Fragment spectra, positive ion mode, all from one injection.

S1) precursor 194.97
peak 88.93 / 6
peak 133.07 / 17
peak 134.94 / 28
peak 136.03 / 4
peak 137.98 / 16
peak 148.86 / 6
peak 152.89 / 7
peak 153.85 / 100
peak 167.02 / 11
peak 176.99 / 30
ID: Likely inorganic or metal-containing ion. Eluted at 16.6 min.

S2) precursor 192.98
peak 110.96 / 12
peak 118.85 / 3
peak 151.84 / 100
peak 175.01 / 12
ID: Likely inorganic or metal-containing ion. Eluted at 12.4 min.

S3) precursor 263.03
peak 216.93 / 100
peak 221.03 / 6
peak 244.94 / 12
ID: Likely inorganic or metal-containing ion. Eluted at 7.6 min.

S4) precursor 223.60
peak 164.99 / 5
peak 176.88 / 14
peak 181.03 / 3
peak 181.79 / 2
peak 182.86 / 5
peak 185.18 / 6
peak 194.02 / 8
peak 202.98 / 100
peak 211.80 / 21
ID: Likely inorganic or metal-containing ion. Eluted at 18.0 min.

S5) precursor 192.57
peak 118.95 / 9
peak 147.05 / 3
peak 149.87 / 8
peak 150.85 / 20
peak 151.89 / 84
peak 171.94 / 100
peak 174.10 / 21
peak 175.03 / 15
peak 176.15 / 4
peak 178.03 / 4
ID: Likely inorganic or metal-containing ion. Eluted at 19.0 min.

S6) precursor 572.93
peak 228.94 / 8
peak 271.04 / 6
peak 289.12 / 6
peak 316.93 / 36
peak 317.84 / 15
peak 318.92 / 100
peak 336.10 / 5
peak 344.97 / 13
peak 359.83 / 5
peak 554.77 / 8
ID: Likely inorganic or metal-containing ion. Eluted at 25.5 min.

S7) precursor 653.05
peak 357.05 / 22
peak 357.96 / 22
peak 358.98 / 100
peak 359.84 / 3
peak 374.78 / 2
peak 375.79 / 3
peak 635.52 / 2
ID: Likely inorganic or metal-containing ion. Eluted at 23.8 min.

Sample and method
Source given for the study: sea water
Acquired on: TSQ Vantage (Thermo Scientific)
Material: surface seawater
Method: reverse phase LC, TSQ Vantage SRM, ESI
Setting: coastal bay, surface water
Data set: MetaboLights MTBLS293 - GNPS Metabolites from surface seawater collected in Narragansett Bay
